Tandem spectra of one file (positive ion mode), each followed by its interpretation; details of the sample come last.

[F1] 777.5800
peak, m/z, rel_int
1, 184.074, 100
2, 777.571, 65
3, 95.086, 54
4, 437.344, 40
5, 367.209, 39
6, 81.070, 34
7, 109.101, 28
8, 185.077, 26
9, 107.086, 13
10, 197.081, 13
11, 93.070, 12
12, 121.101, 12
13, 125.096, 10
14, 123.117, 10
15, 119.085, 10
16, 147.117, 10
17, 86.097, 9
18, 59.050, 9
Fragments with one fitting formula: 147.117 C11H15+, 123.117 C9H15+, 119.085 C9H11+, 109.101 C8H13+, 107.086 C8H11+, 95.086 C7H11+, 93.070 C7H9+, 86.097 C5H12N+, 81.070 C6H9+, 59.050 C3H7O+. No formula scored well. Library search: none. tR 7.5 min.

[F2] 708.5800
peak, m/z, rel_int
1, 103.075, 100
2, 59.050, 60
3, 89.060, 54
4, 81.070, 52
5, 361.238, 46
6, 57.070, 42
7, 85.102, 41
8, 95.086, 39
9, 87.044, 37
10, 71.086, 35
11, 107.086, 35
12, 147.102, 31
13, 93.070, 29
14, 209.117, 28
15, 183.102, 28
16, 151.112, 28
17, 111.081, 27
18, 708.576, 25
Fragments with one fitting formula: 107.086 C8H11+, 95.086 C7H11+, 93.070 C7H9+, 89.060 C4H9O2+, 87.044 C4H7O2+, 85.102 C6H13+, 81.070 C6H9+, 71.086 C5H11+, 59.050 C3H7O+, 57.070 C4H9+. Commonly read as 89.060 (polyethylene glycol unit), though other structures fit. No formula scored well. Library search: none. tR 7.5 min.

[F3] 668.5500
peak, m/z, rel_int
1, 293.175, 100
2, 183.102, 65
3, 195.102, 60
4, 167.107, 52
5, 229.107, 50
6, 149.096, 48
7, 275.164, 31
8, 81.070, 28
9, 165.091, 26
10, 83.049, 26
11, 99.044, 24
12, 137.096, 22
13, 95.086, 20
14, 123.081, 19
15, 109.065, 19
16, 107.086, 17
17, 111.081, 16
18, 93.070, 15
Fragments with one fitting formula: 107.086 C8H11+, 95.086 C7H11+, 93.070 C7H9+, 81.070 C6H9+. No formula scored well. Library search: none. tR 7.5 min.

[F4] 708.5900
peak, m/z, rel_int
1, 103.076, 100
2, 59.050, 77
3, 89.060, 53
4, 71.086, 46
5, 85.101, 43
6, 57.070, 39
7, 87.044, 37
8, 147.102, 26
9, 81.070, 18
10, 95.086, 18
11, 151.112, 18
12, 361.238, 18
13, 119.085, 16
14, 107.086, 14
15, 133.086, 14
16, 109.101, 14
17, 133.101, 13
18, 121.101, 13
Fragments with one fitting formula: 151.112 C10H15O+, 119.085 C9H11+, 109.101 C8H13+, 107.086 C8H11+, 95.086 C7H11+, 89.060 C4H9O2+, 87.044 C4H7O2+, 85.101 C6H13+, 81.070 C6H9+, 71.086 C5H11+, 59.050 C3H7O+, 57.070 C4H9+. Commonly read as 89.060 (polyethylene glycol unit), though other structures fit. No formula scored well. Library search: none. tR 7.5 min.

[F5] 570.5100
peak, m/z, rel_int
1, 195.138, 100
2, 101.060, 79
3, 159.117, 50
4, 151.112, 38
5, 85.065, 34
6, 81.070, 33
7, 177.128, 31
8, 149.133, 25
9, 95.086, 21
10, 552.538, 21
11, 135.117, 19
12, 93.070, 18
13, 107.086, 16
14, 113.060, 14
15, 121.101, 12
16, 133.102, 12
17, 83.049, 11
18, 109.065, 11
Tentative composition C34H68NO5+. A better scan would help confirm this. tR 7.5 min.
Peaks: 81.070 C6H9+; 83.049 C5H7O+; 85.065 C5H9O+; 93.070 C7H9+; 95.086 C7H11+; 101.060 C5H9O2+; 107.086 C8H11+; 109.065 C7H9O+; 113.060 C6H9O2+; 149.133 C11H17+; 151.112 C10H15O+; 159.117 C12H15+; 177.128 C12H17O+; 195.138 C12H19O2+

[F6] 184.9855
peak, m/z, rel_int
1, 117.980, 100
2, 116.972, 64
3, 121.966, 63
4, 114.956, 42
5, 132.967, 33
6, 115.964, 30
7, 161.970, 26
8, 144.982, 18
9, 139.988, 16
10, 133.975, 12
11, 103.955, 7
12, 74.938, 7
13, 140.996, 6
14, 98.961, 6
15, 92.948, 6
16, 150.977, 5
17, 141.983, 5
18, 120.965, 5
Likely inorganic or metal-containing ion. tR 7.5 min.

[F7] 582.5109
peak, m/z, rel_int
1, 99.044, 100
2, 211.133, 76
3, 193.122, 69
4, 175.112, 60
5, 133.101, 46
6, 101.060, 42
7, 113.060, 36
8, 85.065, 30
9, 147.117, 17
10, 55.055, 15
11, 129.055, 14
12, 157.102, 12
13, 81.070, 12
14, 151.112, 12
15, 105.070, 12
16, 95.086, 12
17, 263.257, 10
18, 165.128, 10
Tentative formulas, best first: C35H68NO5+ 0.50. Top candidate: [M+NH4]+ of C35H64O5. Under C35H68NO5+: main product ions: 211.133 C12H19O3+, 193.122 C12H17O2+, 175.112 C12H15O+, 165.128 C11H17O+, 157.102 C12H13+, 151.112 C10H15O+, 147.117 C11H15+, 129.055 C6H9O3+, 113.060 C6H9O2+, 105.070 C8H9+, 101.060 C5H9O2+, 99.044 C5H7O2+, 95.086 C7H11+, 85.065 C5H9O+, 81.070 C6H9+, 55.055 C4H7+. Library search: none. tR 7.5 min.

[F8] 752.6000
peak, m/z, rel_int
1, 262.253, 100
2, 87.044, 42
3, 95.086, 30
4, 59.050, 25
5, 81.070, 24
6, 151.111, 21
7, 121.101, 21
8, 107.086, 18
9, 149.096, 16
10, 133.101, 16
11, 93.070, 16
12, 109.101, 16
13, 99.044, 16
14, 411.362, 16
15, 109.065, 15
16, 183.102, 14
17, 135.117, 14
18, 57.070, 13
Tentative composition C44H82NO8+. Another ion of the same compound would help confirm this. tR 7.5 min.
Peaks: 57.070 C4H9+; 59.050 C3H7O+; 81.070 C6H9+; 87.044 C4H7O2+; 93.070 C7H9+; 95.086 C7H11+; 99.044 C5H7O2+; 107.086 C8H11+; 109.065 C7H9O+; 109.101 C8H13+; 151.111 C10H15O+; 183.102 C10H15O3+; 262.253 C18H32N+; 411.362 C29H47O+

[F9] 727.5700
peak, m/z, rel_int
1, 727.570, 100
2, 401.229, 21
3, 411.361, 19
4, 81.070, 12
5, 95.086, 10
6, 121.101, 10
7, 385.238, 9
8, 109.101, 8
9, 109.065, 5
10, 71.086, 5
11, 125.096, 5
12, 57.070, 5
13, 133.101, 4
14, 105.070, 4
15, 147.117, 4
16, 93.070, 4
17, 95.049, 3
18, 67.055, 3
Fragments with one fitting formula: 147.117 C11H15+, 109.101 C8H13+, 105.070 C8H9+, 95.086 C7H11+, 93.070 C7H9+, 81.070 C6H9+, 71.086 C5H11+, 67.055 C5H7+, 57.070 C4H9+. No formula scored well. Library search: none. tR 7.6 min.

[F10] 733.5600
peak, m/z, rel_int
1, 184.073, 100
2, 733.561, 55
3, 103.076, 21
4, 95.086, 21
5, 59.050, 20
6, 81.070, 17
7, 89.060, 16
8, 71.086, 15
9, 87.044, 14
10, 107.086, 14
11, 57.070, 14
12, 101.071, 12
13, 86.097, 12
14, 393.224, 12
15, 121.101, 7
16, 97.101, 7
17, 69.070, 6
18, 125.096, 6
Fragments with one fitting formula: 107.086 C8H11+, 101.071 C4H9N2O+, 97.101 C7H13+, 95.086 C7H11+, 89.060 C4H9O2+, 87.044 C4H7O2+, 86.097 C5H12N+, 81.070 C6H9+, 71.086 C5H11+, 69.070 C5H9+, 59.050 C3H7O+, 57.070 C4H9+. Commonly read as 89.060 (polyethylene glycol unit), though other structures fit. No formula scored well. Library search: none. tR 7.6 min.

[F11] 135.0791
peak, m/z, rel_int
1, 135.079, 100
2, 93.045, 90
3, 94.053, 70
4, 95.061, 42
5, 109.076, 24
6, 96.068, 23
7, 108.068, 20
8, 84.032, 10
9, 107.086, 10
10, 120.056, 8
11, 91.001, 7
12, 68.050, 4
Neutral losses: HCN to 108.068, CO to 107.086. Fragments with one fitting formula: 107.086 C8H11+, 95.061 C5H7N2+, 93.045 C5H5N2+. No formula scored well. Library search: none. tR 7.6 min.

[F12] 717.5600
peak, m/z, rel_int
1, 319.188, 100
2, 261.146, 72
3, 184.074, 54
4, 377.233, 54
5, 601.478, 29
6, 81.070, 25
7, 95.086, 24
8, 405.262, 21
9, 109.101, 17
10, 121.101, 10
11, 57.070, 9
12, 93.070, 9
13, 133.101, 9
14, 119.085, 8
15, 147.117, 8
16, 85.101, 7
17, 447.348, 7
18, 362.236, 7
Fragments with one fitting formula: 147.117 C11H15+, 119.085 C9H11+, 109.101 C8H13+, 95.086 C7H11+, 93.070 C7H9+, 85.101 C6H13+, 81.070 C6H9+, 57.070 C4H9+. No formula scored well. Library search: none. tR 7.6 min.

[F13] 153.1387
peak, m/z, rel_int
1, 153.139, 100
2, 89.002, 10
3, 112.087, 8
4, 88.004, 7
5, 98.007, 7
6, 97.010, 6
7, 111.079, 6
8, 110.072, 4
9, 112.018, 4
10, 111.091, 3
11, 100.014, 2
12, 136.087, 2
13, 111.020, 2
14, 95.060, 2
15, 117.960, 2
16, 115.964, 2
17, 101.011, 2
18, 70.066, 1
The ion is C9H17N2+. A better scan would help confirm this. tR 7.6 min.

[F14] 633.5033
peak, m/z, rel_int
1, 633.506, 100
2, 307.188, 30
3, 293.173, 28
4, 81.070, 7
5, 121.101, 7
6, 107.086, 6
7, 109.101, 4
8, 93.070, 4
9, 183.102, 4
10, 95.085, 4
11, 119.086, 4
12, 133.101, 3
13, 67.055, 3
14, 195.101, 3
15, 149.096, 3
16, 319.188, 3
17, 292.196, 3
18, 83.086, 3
Tentative composition C37H70NaO6+. tR 7.6 min.
Peaks: 67.055 C5H7+; 81.070 C6H9+; 83.086 C6H11+; 93.070 C7H9+; 95.085 C7H11+; 107.086 C8H11+; 109.101 C8H13+; 119.086 C9H11+; 183.102 C10H15O3+; 195.101 C11H15O3+; 293.173 C15H26NaO4+; 307.188 C16H28NaO4+; 319.188 C17H28NaO4+; 633.506 precursor

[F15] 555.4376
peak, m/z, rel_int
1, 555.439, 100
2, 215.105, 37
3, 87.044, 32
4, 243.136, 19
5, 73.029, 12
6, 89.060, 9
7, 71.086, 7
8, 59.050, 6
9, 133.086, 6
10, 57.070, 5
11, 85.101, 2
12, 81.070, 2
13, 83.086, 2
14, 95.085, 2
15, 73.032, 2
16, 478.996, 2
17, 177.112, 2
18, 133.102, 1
Fragments with one fitting formula: 95.085 C7H11+, 89.060 C4H9O2+, 87.044 C4H7O2+, 85.101 C6H13+, 83.086 C6H11+, 81.070 C6H9+, 73.029 C3H5O2+, 71.086 C5H11+, 59.050 C3H7O+, 57.070 C4H9+. Commonly read as 89.060 (polyethylene glycol unit), though other structures fit. No formula scored well. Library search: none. tR 7.6 min.

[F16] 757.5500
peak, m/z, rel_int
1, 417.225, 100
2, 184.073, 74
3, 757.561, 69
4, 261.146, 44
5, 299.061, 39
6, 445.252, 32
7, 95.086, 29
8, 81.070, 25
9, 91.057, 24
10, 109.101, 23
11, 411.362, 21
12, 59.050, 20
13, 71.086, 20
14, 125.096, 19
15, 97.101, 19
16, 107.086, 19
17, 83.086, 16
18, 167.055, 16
Tentative composition C41H78N2O8P+. A better scan would help confirm this. tR 7.6 min.
Peaks: 59.050 C3H7O+; 71.086 C5H11+; 81.070 C6H9+; 83.086 C6H11+; 95.086 C7H11+; 97.101 C7H13+; 107.086 C8H11+; 109.101 C8H13+; 184.073 C5H15NO4P+; 261.146 C11H21N2O5+; 411.362 C29H47O+

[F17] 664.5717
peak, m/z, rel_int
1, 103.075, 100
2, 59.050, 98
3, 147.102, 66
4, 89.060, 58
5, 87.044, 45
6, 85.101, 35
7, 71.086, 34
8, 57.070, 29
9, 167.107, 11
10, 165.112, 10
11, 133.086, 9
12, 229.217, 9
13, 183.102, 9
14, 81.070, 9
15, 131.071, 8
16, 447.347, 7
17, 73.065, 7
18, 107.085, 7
Tentative formulas, best first: C37H78NO8+ 0.52. Under C37H78NO8+: main product ions: 229.217 C14H29O2+, 183.102 C10H15O3+, 167.107 C10H15O2+, 165.112 C7H17O4+, 147.102 C7H15O3+, 131.071 C6H11O3+, 107.085 C8H11+, 103.075 C5H11O2+, 87.044 C4H7O2+, 85.101 C6H13+, 81.070 C6H9+, 73.065 C4H9O+, 71.086 C5H11+, 59.050 C3H7O+, 57.070 C4H9+. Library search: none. tR 7.6 min.

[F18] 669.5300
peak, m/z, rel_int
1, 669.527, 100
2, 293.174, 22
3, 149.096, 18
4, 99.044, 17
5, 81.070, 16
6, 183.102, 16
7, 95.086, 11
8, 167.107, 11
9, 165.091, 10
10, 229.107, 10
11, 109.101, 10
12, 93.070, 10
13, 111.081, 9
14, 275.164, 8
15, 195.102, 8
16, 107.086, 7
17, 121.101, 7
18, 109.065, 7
Tentative formulas, best first: C39H73O8+ 0.61. Top candidate: [M+H]+ of C39H72O8. Under C39H73O8+: assigned ions: 293.174 C17H25O4+, 275.164 C17H23O3+, 229.107 C11H17O5+, 195.102 C11H15O3+, 183.102 C10H15O3+, 167.107 C10H15O2+, 165.091 C10H13O2+, 111.081 C7H11O+, 109.101 C8H13+, 109.065 C7H9O+, 107.086 C8H11+, 99.044 C5H7O2+, 95.086 C7H11+, 93.070 C7H9+, 81.070 C6H9+. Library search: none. tR 7.6 min.

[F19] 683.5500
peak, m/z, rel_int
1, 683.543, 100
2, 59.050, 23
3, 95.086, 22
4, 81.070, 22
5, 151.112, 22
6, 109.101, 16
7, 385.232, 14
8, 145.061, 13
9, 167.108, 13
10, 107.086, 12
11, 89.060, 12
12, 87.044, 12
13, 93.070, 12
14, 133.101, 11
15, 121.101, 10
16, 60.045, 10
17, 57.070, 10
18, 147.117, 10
Fragments with one fitting formula: 167.108 C10H15O2+, 147.117 C11H15+, 145.061 C5H9N2O3+, 109.101 C8H13+, 107.086 C8H11+, 95.086 C7H11+, 93.070 C7H9+, 89.060 C4H9O2+, 87.044 C4H7O2+, 81.070 C6H9+, 60.045 C2H6NO+, 59.050 C3H7O+, 57.070 C4H9+. Commonly read as 89.060 (polyethylene glycol unit), though other structures fit. No formula scored well. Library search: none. tR 7.6 min.

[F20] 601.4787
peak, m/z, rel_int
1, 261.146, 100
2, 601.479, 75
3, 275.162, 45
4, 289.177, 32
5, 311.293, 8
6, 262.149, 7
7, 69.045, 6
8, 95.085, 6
Fragments with one fitting formula: 95.085 C7H11+, 69.045 C3H5N2+. Tentative formulas, best first: C33H65N2O7+ 0.35. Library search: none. tR 7.6 min.

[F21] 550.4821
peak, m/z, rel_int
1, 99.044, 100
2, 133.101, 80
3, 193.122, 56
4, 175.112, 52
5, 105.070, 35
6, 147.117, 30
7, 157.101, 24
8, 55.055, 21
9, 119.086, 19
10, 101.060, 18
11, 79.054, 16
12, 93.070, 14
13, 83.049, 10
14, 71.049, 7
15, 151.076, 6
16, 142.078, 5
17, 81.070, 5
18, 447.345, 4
Tentative formulas, best first: C34H64NO4+ 0.79. Under C34H64NO4+: main product ions: 193.122 C12H17O2+, 175.112 C12H15O+, 157.101 C12H13+, 151.076 C9H11O2+, 147.117 C11H15+, 119.086 C9H11+, 105.070 C8H9+, 101.060 C5H9O2+, 99.044 C5H7O2+, 93.070 C7H9+, 83.049 C5H7O+, 81.070 C6H9+, 79.054 C6H7+, 71.049 C4H7O+, 55.055 C4H7+. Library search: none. tR 7.6 min.

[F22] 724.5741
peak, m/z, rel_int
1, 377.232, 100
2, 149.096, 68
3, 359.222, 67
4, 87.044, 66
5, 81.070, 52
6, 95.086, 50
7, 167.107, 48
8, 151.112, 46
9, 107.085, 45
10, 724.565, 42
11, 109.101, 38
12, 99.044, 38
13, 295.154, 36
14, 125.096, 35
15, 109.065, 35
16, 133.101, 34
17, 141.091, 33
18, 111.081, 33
Tentative formulas, best first: C42H78NO8+ 0.51. Top candidate: [M+H]+ of C42H77NO8. Under C42H78NO8+: fragments: 377.232 C22H33O5+, 359.222 C22H31O4+, 295.154 C16H23O5+, 167.107 C10H15O2+, 151.112 C10H15O+, 141.091 C8H13O2+, 111.081 C7H11O+, 109.101 C8H13+, 109.065 C7H9O+, 107.085 C8H11+, 99.044 C5H7O2+, 95.086 C7H11+, 87.044 C4H7O2+, 81.070 C6H9+. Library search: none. tR 7.6 min.

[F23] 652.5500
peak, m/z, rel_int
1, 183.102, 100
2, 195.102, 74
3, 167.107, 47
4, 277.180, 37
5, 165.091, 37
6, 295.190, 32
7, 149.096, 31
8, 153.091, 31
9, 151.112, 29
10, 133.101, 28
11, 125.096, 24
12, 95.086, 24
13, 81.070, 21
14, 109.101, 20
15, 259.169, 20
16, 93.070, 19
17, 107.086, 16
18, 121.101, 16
Tentative composition C39H74NO6+. tR 7.6 min.
Peaks: 81.070 C6H9+; 93.070 C7H9+; 95.086 C7H11+; 107.086 C8H11+; 109.101 C8H13+; 151.112 C10H15O+; 153.091 C9H13O2+; 165.091 C10H13O2+; 167.107 C10H15O2+; 183.102 C10H15O3+; 195.102 C11H15O3+; 259.169 C17H23O2+; 277.180 C17H25O3+; 295.190 C17H27O4+

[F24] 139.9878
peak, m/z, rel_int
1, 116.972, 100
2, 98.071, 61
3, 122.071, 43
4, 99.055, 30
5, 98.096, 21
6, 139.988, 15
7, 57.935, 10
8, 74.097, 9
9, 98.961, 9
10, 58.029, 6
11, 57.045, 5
Likely inorganic or metal-containing ion. A better scan would help confirm this. tR 7.7 min.

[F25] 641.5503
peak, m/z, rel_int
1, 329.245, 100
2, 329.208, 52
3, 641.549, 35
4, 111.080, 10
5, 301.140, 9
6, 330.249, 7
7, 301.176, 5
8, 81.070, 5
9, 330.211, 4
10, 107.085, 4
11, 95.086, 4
Tentative composition C42H73O4+. Another ion of the same compound would help confirm this. tR 7.7 min.

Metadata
Organism or sample type: Homo sapiens
Acquired on: Q Exactive
Preparation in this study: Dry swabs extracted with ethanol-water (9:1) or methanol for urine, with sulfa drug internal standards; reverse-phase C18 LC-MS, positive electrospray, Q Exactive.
Extract: ethanol-water (9:1)
Method: C18 positive ESI, Q Exactive
Material: oral cavity
Clinical group: healthy
Study: Amerindians UrbanizationGradient
Tags: feces, urine, skin, urban
MassIVE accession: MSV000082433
